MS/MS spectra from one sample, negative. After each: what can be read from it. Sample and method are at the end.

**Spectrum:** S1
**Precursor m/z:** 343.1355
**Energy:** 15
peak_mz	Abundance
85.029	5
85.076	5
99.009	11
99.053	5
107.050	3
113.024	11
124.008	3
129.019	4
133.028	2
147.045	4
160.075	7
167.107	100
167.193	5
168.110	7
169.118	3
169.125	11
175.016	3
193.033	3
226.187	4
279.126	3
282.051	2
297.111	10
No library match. No confident formula. RT 408 s.

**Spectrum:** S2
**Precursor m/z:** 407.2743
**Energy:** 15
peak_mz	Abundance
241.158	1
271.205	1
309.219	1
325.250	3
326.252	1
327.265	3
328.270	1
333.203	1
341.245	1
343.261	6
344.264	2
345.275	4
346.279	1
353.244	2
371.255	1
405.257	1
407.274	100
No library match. No confident formula. Neutral losses: 2 H2O to 371.255, 3 H2O to 353.244, CH2O2 + H2O to 343.261. RT 410 s.

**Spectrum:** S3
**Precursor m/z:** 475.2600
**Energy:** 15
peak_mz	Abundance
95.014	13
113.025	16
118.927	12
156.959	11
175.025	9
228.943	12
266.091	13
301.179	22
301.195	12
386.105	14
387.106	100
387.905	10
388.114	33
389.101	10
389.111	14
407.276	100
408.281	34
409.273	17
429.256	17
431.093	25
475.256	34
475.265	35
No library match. No confident formula. Neutral losses: CH2O2 to 429.256. RT 413 s.

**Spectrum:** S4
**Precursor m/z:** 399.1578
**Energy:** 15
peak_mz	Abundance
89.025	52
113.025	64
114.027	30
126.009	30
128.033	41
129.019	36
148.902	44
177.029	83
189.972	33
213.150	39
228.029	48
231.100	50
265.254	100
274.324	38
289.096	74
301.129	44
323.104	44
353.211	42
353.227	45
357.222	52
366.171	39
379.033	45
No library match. No confident formula. RT 417 s.

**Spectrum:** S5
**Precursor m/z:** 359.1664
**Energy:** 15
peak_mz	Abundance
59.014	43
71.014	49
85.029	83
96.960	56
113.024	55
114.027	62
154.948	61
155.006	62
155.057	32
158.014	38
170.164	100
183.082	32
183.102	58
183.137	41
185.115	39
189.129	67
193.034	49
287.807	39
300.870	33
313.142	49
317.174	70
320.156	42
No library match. No confident formula. RT 445 s.

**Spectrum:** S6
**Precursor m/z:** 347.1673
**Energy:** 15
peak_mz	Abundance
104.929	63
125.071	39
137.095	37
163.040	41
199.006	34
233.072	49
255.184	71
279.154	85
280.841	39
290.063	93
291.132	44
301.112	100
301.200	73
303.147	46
Composition C18H28NaO3S-; not identified further. This ion alone may not settle the call. Some main peaks are unassigned, so the spectrum may be mixed. RT 450 s.

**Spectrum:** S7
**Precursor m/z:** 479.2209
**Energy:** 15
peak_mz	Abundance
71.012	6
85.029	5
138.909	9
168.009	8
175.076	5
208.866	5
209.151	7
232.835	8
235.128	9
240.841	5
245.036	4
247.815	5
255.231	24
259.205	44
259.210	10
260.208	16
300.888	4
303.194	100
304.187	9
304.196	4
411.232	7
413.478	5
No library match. Tentative formulas, best first: C24H35N2O6S- (74% of fragment height). RT 484 s.

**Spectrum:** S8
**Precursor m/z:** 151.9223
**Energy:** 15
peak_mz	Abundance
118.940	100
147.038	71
Reads as inorganic or metal-containing ion. A better scan would help confirm this. RT 840 s.

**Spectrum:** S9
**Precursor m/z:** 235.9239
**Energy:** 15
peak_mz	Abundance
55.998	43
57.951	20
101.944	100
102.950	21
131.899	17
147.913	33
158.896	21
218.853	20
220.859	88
Reads as inorganic or metal-containing ion. A better scan would help confirm this. RT 900 s.

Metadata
Instrument: Waters SYNAPT G2-S
